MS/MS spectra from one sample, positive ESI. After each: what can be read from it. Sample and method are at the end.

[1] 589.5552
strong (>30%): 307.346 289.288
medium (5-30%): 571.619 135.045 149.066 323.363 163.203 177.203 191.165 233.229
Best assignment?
Tentative composition C39H73O3+. Some main peaks are unassigned, so the spectrum may be mixed. Retention time: 72.2 min.

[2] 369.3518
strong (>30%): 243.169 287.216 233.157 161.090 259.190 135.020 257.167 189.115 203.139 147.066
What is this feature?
The ion is C27H45+. This scan alone may not settle the call. Some main peaks are unassigned, so the spectrum may be mixed. Retention time: 72.6 min.

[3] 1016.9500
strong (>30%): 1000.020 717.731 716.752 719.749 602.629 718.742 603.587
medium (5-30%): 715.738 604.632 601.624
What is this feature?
Tentative composition C65H124NO6+. The selected precursor is its M+2 isotope peak. Retention time: 73.6 min.

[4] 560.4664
strong (>30%): 542.456 [C35H60NO3+ loss of H2O] 461.378 [C33H49O+ loss of C2H13NO3] 543.374
medium (5-30%): 500.527 497.427 502.475 [C34H62O2+•] 430.307 [C27H42O4+•] 524.465 443.302 515.459
Identity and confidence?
Tentative composition C35H62NO4+. (p = 0.79). Retention time: 74.1 min.

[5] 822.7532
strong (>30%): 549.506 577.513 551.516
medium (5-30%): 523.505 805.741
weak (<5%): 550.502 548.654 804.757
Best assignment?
The ion is C51H100NO6+. This scan alone may not settle the call. Retention time: 74.3 min.

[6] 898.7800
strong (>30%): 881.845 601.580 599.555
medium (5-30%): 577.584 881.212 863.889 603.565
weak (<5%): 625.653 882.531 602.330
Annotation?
Tentative composition C57H104NO6+. This scan alone may not settle the call. Retention time: 74.3 min.

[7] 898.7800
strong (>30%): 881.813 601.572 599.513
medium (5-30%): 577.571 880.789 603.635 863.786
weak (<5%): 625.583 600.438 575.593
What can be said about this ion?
Tentative composition C55H105NNaO6+. This ion alone may not settle the call. Retention time: 75.5 min.

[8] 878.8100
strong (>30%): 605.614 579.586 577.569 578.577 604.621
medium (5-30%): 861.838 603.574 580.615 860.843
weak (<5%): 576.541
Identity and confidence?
Tentative composition C55H106NO6+. The selected precursor is its M+2 isotope peak. Retention time: 76.5 min.

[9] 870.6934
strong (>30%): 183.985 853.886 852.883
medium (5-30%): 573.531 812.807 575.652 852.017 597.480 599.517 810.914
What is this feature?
Tentative composition C50H97NO8P+. Some main peaks are unassigned, so the spectrum may be mixed. Retention time: 77.2 min.

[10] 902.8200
strong (>30%): 603.606 [C41H79O2+] 885.892
medium (5-30%): 601.599 605.591 884.910
weak (<5%): 602.671 604.608 867.910
Best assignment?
Tentative composition C57H108NO6+. Retention time: 78.9 min.

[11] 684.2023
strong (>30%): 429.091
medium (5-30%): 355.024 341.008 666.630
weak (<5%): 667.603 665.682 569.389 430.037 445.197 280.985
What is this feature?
Reads as siloxane background ion. This scan alone may not settle the call. (p = 0.93). Retention time: 81.4 min.

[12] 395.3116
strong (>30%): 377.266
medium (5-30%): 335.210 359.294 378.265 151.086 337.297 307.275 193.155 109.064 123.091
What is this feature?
By mass alone: 123.091 C7H11N2+. Retention time: 81.5 min.

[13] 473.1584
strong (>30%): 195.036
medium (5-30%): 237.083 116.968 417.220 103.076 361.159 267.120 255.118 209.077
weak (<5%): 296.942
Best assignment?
By mass alone: 103.076 C5H11O2+. Tentative formulas, best first: C20H29N2O9S+ 0.09. Retention time: 81.6 min.

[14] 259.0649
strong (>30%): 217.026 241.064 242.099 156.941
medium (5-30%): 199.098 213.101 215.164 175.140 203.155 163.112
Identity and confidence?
By mass alone: 163.112 C11H15O+. Retention time: 82.9 min.

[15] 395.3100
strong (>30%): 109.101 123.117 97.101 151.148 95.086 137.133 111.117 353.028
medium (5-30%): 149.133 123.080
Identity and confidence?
By mass alone: 151.148 C11H19+, 149.133 C11H17+, 137.133 C10H17+, 123.117 C9H15+, 111.117 C8H15+, 109.101 C8H13+, 97.101 C7H13+, 95.086 C7H11+. Retention time: 85.3 min.

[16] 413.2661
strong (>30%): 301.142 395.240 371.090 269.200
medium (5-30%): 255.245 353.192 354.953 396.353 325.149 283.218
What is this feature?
Tentative composition C24H38NaO4+. Retention time: 87.0 min.

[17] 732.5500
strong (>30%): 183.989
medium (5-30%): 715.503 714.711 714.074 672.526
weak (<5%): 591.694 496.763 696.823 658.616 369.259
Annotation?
Tentative formulas, best first: C40H79NO8P+ 0.10. Retention time: 87.7 min.

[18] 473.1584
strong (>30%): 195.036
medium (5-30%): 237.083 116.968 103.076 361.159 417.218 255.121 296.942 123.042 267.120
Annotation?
By mass alone: 103.076 C5H11O2+. Retention time: 87.8 min.

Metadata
Source: Mus musculus
MS platform: LTQ Orbitrap Velos
Preparation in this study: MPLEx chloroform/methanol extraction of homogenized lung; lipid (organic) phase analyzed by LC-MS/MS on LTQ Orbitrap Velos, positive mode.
Material: lung
Method: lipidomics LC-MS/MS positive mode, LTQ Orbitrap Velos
Time: 2 days
Dataset: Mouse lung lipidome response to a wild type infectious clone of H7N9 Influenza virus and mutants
